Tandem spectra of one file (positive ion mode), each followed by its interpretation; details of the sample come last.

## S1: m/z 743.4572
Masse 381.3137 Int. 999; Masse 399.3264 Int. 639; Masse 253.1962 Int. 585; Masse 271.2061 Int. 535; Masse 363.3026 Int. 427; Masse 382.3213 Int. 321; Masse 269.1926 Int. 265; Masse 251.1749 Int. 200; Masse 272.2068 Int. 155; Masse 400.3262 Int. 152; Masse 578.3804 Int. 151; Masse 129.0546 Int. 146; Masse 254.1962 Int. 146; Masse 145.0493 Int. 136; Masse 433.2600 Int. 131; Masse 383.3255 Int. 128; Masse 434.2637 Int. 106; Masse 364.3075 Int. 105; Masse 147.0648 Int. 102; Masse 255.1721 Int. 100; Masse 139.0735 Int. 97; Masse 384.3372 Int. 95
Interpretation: C39H67O13+; most likely C39H66O13 as [M+H]+. No structure assigned. Likely class: Steroids and steroid derivatives. Elutes at 270 s.
Peak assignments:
  129.0546: C6H9O3+
  145.0493: C6H9O4+
  147.0648: C6H11O4+
  271.2061: C19H27O+
  363.3026: C27H39+
  381.3137: C27H41O+
  382.3213: C27H42O+•
  399.3264: C27H43O2+
  434.2637: C25H38O6+•
  578.3804: C33H54O8+•

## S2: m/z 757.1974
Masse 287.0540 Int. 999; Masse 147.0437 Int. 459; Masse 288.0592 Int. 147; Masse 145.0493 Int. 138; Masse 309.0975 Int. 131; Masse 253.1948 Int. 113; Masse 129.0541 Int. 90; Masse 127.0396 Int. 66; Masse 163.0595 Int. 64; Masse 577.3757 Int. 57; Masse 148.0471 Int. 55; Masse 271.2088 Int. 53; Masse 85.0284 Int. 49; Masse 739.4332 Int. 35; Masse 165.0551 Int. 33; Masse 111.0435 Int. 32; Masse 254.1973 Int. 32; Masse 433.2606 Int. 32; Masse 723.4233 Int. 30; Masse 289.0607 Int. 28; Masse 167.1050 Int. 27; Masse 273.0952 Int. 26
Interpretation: C36H37O18+; most likely C36H36O18 as [M+H]+. No structure assigned. Likely class: Flavonoids. Elutes at 273 s.
Peak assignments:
  85.0284: C4H5O2+
  127.0396: C6H7O3+
  129.0541: C6H9O3+
  145.0493: C6H9O4+
  147.0437: C9H7O2+
  163.0595: C6H11O5+
  253.1948: C19H25+
  287.0540: C15H11O6+
  309.0975: C15H17O7+

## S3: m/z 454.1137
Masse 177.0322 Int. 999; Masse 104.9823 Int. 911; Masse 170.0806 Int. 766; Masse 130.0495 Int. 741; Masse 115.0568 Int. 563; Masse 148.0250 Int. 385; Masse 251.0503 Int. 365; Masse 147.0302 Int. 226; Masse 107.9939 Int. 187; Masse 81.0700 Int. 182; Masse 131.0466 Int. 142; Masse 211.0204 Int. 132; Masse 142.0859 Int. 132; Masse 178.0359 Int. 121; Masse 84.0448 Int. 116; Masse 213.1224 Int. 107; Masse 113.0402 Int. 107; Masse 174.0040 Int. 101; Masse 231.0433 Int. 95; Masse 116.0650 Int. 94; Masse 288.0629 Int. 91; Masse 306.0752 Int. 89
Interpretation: By mass alone: 142.0859 C7H12NO2+, 130.0495 C5H8NO3+, 84.0448 C4H6NO+, 81.0700 C6H9+. No formula scored well. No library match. Elutes at 270 s.

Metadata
Source given for the study: food metagenome
Acquired on: maXis
Preparation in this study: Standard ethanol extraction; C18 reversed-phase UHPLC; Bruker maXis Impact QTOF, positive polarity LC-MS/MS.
Extract: ethanol
Material: leek
Method: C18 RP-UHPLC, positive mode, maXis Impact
Project: GFOP - Food - Plate20 fruit/veg
Keywords: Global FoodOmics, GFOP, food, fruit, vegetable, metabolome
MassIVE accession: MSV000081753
